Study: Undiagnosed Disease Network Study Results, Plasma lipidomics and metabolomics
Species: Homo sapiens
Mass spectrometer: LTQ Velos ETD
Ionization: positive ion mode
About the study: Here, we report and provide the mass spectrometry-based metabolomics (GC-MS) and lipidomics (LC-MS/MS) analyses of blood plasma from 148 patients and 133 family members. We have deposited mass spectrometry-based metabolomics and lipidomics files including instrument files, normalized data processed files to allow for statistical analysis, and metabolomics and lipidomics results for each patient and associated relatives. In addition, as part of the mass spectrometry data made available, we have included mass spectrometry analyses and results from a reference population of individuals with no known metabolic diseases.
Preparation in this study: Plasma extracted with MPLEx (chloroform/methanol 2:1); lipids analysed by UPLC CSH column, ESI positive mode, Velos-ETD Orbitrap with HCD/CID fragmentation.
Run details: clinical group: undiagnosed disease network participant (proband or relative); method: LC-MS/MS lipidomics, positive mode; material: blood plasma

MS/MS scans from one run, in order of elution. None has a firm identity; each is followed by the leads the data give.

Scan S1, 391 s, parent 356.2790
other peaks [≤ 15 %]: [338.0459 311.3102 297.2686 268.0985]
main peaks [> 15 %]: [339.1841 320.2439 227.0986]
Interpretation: Composition C20H38NO4+; not identified further. This scan alone may not settle the call. Some main peaks are unassigned, so the spectrum may be mixed.

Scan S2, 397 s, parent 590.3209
other peaks [≤ 15 %]: [590.3237 [precursor] 487.2224 407.2565 385.2745 291.2324 [C19H31O2+] 247.2063 [C17H27O+] 209.1178 177.1125 165.0913 [C10H13O2+] 146.9821 [C2H5NaO4P+] 133.0862 121.0650]
main peaks [> 15 %]: [531.2488 [C27H41NaO7P+ (loss of C3H9N)] 104.1070 [C5H14NO+]]
Interpretation: Tentatively the lipid LPC 22:6 (C30H50NO7P, [M+Na]+). Confidence 0.64.

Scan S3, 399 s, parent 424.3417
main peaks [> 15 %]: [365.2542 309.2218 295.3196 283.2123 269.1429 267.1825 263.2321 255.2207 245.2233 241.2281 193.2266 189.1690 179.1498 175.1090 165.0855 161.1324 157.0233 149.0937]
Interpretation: Best ion formula, uncertain: C25H46NO4+. This scan alone may not settle the call. Some main peaks are unassigned, so the spectrum may be mixed.

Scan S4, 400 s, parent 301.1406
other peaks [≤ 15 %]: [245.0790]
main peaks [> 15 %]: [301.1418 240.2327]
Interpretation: Composition C16H22NaO4+; not identified further. Another ion of the same compound would help confirm this.

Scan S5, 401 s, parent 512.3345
other peaks [≤ 15 %]: [494.3252 [C24H49NO7P+ (loss of H2O)] 329.2689 258.1107 [C8H21NO6P+] 124.9999]
main peaks [> 15 %]: [512.3350 [precursor] 184.0736 [C5H15NO4P+] 104.1069 [C5H14NO+]]
Interpretation: Tentatively the lipid LPC 16:0;O (C24H50NO8P, [M+H]+). Confidence 0.97.

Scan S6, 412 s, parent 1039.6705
other peaks [≤ 15 %]: [503.3335 337.2743 258.1104 185.0771 124.9999]
main peaks [> 15 %]: [521.3429 520.3406 502.3301 [C26H49NO6P+] 184.0735 [C5H15NO4P+] 104.1069 [C5H14NO+]]
Interpretation: Best ion formula, uncertain: C52H101N2O14P2+. Likely class: Glycerophospholipids. Confidence 0.84.

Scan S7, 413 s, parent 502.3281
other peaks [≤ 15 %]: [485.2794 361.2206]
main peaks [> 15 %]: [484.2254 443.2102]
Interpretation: Best ion formula, uncertain: C26H49NO6P+. This scan alone may not settle the call. Some main peaks are unassigned, so the spectrum may be mixed.

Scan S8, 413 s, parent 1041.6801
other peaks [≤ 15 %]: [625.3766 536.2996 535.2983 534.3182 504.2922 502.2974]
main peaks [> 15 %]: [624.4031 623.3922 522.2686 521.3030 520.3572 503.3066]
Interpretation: Best ion formula, uncertain: C52H101N2O14P2+. What was isolated is the M+2 isotope of that ion.

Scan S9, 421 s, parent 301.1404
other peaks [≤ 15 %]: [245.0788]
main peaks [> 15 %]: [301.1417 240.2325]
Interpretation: Composition C16H22NaO4+; not identified further. Another ion of the same compound would help confirm this.

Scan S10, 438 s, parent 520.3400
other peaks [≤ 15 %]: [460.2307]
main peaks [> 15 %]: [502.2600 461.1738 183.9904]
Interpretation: Composition C26H51NO7P+; not identified further. This scan alone may not settle the call. Some main peaks are unassigned, so the spectrum may be mixed.

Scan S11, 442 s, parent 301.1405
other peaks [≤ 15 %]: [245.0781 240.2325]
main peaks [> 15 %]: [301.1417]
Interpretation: Composition C16H22NaO4+; not identified further. Another ion of the same compound would help confirm this.

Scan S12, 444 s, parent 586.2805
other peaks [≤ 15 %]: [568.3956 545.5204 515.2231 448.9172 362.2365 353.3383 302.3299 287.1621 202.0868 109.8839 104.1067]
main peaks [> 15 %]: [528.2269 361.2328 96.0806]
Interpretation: Low-mass fragments fit 104.1067 C5H14NO+, 96.0806 C6H10N+. Formula: undetermined. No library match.

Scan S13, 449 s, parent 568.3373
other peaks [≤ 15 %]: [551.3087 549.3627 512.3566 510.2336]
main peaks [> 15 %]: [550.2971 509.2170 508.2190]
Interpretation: Composition C28H52NNaO7P+; not identified further. This scan alone may not settle the call. Some main peaks are unassigned, so the spectrum may be mixed.

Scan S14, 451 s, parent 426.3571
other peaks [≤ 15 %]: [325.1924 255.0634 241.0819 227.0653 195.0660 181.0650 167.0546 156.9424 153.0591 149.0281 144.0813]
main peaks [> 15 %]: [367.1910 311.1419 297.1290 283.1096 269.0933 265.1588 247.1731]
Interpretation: Best ion formula, uncertain: C25H48NO4+. This scan alone may not settle the call. Some main peaks are unassigned, so the spectrum may be mixed.

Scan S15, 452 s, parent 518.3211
other peaks [≤ 15 %]: [518.3228 [precursor] 313.2742 [C19H37O3+] 146.9821 [C2H5NaO4P+]]
main peaks [> 15 %]: [459.2489 [C21H41NaO7P+ (loss of C3H9N)] 104.1070 [C5H14NO+]]
Interpretation: Likely the lipid LPC 16:0 (C24H50NO7P, [M+Na]+). Confidence 0.73.

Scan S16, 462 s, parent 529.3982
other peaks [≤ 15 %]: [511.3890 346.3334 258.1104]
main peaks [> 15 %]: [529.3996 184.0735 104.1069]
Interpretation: Losses from the precursor: H2O to 511.3890. Ranked ion formulas (unconfirmed): C32H53N2O4+ 0.70; C25H58N2O7P+ 0.12. Top candidate: [M+H]+ of C32H52N2O4. Assuming C32H53N2O4+: peaks explained: 511.3890 C32H51N2O3+, 104.1069 C5H14NO+. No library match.

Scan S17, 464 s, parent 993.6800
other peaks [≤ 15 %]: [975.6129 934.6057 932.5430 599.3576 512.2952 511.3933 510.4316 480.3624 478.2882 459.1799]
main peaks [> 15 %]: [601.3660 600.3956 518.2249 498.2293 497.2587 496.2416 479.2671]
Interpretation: Best ion formula, uncertain: C48H101N2O14P2+. What was isolated is the M+2 isotope of that ion.

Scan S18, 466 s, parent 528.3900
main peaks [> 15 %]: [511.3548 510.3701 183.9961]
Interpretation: Best ion formula, uncertain: C29H54NO7+. This scan alone may not settle the call. Some main peaks are unassigned, so the spectrum may be mixed.

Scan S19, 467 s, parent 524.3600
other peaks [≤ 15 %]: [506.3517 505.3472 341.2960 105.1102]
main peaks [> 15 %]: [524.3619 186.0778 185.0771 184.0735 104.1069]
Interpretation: Best ion formula, uncertain: C26H53NO7P+. What was isolated is the M+2 isotope of that ion. Confidence 0.72.

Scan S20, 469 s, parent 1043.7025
other peaks [≤ 15 %]: [523.3590 505.3486 339.2897 258.1106 185.0772 125.0000]
main peaks [> 15 %]: [522.3564 504.3458 [C26H51NO6P+] 184.0736 [C5H15NO4P+] 104.1070 [C5H14NO+]]
Interpretation: Composition C52H105N2O14P2+; not identified further. Likely class: Glycerophospholipids. Confidence 0.99.

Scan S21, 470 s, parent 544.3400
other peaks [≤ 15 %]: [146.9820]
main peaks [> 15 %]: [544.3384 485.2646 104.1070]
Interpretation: Best ion formula, uncertain: C28H51NO7P+.

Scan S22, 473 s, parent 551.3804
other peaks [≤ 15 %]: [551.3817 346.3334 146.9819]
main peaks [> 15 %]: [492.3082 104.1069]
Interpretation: Losses from the precursor: C3H9N to 492.3082. Low-mass fragments fit 104.1069 C5H14NO+. Possible markers: 104.1069 (choline). Formula: undetermined. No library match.

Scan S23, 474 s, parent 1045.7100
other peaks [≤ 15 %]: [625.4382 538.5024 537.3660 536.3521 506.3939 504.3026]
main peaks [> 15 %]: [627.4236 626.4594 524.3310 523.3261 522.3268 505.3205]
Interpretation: Composition C52H105N2O14P2+; not identified further. What was isolated is the M+2 isotope of that ion.

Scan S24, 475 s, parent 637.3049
other peaks [≤ 15 %]: [637.3066 [precursor] 469.1182 337.0242 [C11H15O8P2+]]
main peaks [> 15 %]: [581.2435 [C29H43O8P2+ (loss of C4H8)] 525.1811 [C25H35O8P2+] 393.0869 [C15H23O8P2+]]
Interpretation: Best ion formula, uncertain: C33H51O8P2+. Another ion of the same compound would help confirm this. Confidence 0.76.

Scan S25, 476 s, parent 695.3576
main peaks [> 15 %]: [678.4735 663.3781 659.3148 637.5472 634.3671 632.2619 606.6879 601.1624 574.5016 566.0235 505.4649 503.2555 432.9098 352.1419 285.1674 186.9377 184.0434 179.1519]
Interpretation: Best ion formula, uncertain: C35H57N2O8P2+. Another ion of the same compound would help confirm this. Some main peaks are unassigned, so the spectrum may be mixed.
